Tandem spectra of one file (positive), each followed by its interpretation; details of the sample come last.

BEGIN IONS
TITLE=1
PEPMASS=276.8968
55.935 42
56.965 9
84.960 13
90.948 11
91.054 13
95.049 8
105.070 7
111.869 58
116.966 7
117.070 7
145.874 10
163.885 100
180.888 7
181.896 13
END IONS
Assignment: Likely inorganic or metal-containing ion. CE 60.

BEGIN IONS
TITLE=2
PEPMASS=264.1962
58.065 100 C3H8N+
203.963 7
221.973 11
222.900 6
222.992 6
236.879 5
240.869 6
240.931 4
253.881 9
258.881 7
264.196 67 C16H26NO2+ precursor
END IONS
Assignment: C16H26NO2+; most likely C16H25NO2 as [M+H]+. No structure assigned. CE 15.

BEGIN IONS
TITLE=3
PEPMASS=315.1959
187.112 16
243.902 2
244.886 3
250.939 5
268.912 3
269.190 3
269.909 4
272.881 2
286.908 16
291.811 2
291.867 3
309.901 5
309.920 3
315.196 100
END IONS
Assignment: Ion formula probably C20H27O3+. CE 15.

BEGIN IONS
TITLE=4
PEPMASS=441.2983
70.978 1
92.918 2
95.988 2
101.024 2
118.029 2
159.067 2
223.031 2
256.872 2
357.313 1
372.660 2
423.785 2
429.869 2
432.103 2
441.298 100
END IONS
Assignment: Ion formula probably C26H42NaO4+. A better scan would help confirm this. CE 15.

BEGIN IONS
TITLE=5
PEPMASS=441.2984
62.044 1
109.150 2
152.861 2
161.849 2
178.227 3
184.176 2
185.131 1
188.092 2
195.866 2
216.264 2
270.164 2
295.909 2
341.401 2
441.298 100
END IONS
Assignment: Ion formula probably C26H42NaO4+. A better scan would help confirm this. CE 15.

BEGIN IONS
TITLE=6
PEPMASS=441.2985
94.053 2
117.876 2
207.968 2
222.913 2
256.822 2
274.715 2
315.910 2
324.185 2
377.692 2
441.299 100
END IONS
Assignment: Ion formula probably C26H42NaO4+. A better scan would help confirm this. CE 15.

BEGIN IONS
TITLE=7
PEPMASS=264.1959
58.064 100 C3H8N+
264.196 13 C16H26NO2+ precursor
END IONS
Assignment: [M+H]+ of C16H25NO2; best candidate, uncertain: Tramadol, COc1cccc(C2(O)CCCCC2CN(C)C)c1. CE 20.
Possible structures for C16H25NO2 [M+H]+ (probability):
  0.52 Tramadol, COc1cccc(C2(O)CCCCC2CN(C)C)c1
  0.11 Desvenlafaxine, CN(C)CC(c1ccc(O)cc1)C1(O)CCCCC1
  0.06 CC1CCCC(CN(C)C)C1(O)c1cccc(O)c1
  0.03 CC1CCC(CN(C)C)C(O)(c2cccc(O)c2)C1
  0.28 other

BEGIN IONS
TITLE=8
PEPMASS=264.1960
58.065 100 C3H8N+
84.960 7
169.933 7
203.962 7
204.008 14
221.973 6
222.018 30
222.900 8
222.992 6
223.907 5
236.878 5
240.910 4
253.881 6
264.196 13 C16H26NO2+ precursor
END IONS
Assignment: [M+H]+ of C16H25NO2; best candidate, uncertain: Tramadol, COc1cccc(C2(O)CCCCC2CN(C)C)c1. CE 20.
Possible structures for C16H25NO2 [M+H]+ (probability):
  0.54 Tramadol, COc1cccc(C2(O)CCCCC2CN(C)C)c1
  0.15 Desvenlafaxine, CN(C)CC(c1ccc(O)cc1)C1(O)CCCCC1
  0.06 CC1CCCC(CN(C)C)C1(O)c1cccc(O)c1
  0.25 other

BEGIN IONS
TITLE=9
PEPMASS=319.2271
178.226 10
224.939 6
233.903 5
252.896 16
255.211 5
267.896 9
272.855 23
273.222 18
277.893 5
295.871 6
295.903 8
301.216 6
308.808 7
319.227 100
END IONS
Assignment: C20H31O3+; most likely C20H30O3 as [M+H]+. No structure assigned. CE 20.

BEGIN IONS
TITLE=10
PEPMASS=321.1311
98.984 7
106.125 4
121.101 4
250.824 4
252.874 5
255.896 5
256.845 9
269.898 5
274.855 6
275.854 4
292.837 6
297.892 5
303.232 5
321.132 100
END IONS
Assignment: Ion formula probably C12H26KO7+. Another ion of the same compound would help confirm this. CE 20.

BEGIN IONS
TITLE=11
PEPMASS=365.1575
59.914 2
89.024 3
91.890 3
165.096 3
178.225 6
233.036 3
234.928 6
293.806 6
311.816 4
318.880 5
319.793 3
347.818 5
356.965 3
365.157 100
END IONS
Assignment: Ion formula C14H30KO8+; adduct and structure open. Another ion of the same compound would help confirm this. CE 20.

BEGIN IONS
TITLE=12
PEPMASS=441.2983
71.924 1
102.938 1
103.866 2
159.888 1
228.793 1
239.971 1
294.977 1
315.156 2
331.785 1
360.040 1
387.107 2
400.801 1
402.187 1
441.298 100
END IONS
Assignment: Ion formula probably C26H42NaO4+. A better scan would help confirm this. CE 20.

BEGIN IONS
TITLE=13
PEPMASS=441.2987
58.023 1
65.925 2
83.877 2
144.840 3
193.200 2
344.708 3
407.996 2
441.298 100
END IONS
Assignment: Ion formula probably C26H42NaO4+. A better scan would help confirm this. CE 20.

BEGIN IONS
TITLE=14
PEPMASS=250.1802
58.065 100 C3H8N+
173.997 6
185.928 11
185.961 8
189.972 7
192.008 10
203.939 16
204.008 6
208.006 7
208.944 19
222.018 17
224.927 7
226.921 9
226.954 20
END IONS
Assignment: [M+H]+ of C15H23NO2; best candidate, uncertain: N,O-Desmethyltramadol, CN(C)CC1CCCCC1(O)c1cccc(O)c1. A better scan would help confirm this. CE 25.
Possible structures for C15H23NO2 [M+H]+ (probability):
  0.54 N,O-Desmethyltramadol, CN(C)CC1CCCCC1(O)c1cccc(O)c1
  0.05 COc1cccc(C2(O)CCCC2CN(C)C)c1
  0.41 other

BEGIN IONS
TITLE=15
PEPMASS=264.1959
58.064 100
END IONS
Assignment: Ion formula C16H26NO2+; adduct and structure open. A better scan would help confirm this. CE 25.

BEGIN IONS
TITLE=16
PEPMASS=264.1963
58.065 100 C3H8N+
84.960 6
203.962 6
208.883 6
221.973 6
240.911 5
END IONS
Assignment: C16H26NO2+; most likely C16H25NO2 as [M+H]+. No structure assigned. A better scan would help confirm this. CE 25.
Possible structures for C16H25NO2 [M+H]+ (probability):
  0.27 Tramadol, COc1cccc(C2(O)CCCCC2CN(C)C)c1
  0.10 Desvenlafaxine, CN(C)CC(c1ccc(O)cc1)C1(O)CCCCC1
  0.03 CC1CCC(CN(C)C)C(O)(c2cccc(O)c2)C1
  0.60 other

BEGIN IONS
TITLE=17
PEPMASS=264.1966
58.065 100 C3H8N+
84.960 6
264.196 20 C16H26NO2+ precursor
END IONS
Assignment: C16H26NO2+; most likely C16H25NO2 as [M+H]+. No structure assigned. A better scan would help confirm this. CE 25.
Possible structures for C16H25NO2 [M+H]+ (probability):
  0.27 Tramadol, COc1cccc(C2(O)CCCCC2CN(C)C)c1
  0.10 Desvenlafaxine, CN(C)CC(c1ccc(O)cc1)C1(O)CCCCC1
  0.03 CC1CCC(CN(C)C)C(O)(c2cccc(O)c2)C1
  0.60 other

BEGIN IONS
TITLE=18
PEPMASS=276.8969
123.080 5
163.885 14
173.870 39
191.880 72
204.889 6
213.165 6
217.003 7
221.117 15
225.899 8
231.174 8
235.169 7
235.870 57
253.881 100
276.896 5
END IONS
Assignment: Likely inorganic or metal-containing ion. CE 25.

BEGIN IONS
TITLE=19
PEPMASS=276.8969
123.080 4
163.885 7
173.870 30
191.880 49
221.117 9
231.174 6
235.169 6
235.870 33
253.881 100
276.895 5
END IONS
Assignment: Likely inorganic or metal-containing ion. CE 25.

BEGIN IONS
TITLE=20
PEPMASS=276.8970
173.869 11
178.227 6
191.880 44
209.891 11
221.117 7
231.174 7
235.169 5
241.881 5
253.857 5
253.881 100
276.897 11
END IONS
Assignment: Likely inorganic or metal-containing ion. CE 25.

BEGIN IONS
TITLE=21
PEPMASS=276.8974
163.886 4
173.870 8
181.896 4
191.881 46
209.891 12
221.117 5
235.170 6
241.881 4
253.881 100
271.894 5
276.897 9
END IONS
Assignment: Likely inorganic or metal-containing ion. CE 25.

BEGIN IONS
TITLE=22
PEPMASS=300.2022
62.060 7 C2H8NO+
89.060 100 C4H9O2+
133.086 66 C6H13O3+
177.113 16
191.880 20
235.870 13
237.909 9
248.883 7
253.849 7
253.881 42
254.849 10
277.866 7
283.176 12 C12H27O7+ loss of NH3
300.204 10 C12H30NO7+ precursor
END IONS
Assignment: Ion formula probably C12H30NO7+. CE 25.
Possible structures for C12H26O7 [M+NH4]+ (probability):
  0.30 Hexaethylene glycol, OCCOCCOCCOCCOCCOCCO
  0.70 other

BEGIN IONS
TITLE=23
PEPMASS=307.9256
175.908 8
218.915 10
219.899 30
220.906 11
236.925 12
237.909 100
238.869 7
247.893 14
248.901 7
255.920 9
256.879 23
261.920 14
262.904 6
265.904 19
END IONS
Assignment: Likely inorganic or metal-containing ion. CE 25.

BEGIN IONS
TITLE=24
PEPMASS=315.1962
162.968 11
163.003 8
187.112 100 C13H15O+
199.112 8 C14H15O+
227.143 9 C16H19O+ loss of C4H8O2
241.915 24
250.940 10
251.900 7
256.061 6
268.912 11
269.191 20 C19H25O+ loss of CH2O2
269.910 55
287.921 7
315.196 68 C20H27O3+ precursor
END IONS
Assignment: [M+H]+ of C20H26O3; a weak lead is CC(C)c1ccc2c(c1)C(=O)CC1C(C)(C(=O)O)CCCC21C or something close to it. Likely class: Prenol lipids. CE 25.
Possible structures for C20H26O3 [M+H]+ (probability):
  0.27 CC(C)c1ccc2c(c1)C(=O)CC1C(C)(C(=O)O)CCCC21C
  0.06 C=CCOc1ccc2c(c1)C1(C)CCCC(C)(C(=O)O)C1CC2
  0.04 CC(C)c1ccc2c(c1)C(=O)CC1C(C)(OC=O)CCCC21C
  0.04 CC(C)c1c(O)ccc2c1C=CC1C(C)(C(=O)O)CCCC21C
  0.59 other

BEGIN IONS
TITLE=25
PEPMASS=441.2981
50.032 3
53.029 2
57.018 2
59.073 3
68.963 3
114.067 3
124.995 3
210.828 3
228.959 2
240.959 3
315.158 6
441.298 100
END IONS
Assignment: Ion formula probably C26H42NaO4+. CE 25.

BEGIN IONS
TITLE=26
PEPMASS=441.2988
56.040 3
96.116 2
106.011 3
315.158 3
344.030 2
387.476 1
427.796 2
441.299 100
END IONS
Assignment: Ion formula probably C26H42NaO4+. A better scan would help confirm this. CE 25.

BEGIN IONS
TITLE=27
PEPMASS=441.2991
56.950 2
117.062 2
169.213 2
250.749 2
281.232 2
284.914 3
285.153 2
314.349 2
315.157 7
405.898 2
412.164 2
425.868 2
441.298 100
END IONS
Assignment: Ion formula probably C26H42NaO4+. A better scan would help confirm this. CE 25.

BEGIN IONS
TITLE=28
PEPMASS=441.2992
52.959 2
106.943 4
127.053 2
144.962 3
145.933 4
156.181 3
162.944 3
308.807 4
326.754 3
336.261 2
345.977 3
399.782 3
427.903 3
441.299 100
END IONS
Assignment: Ion formula probably C26H42NaO4+. A better scan would help confirm this. CE 25.

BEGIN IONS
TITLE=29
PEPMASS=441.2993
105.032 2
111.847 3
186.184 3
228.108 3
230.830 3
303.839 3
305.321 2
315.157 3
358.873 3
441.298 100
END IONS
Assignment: Ion formula probably C26H42NaO4+. A better scan would help confirm this. CE 25.

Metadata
Species named by the depositors: Homo sapiens
Title: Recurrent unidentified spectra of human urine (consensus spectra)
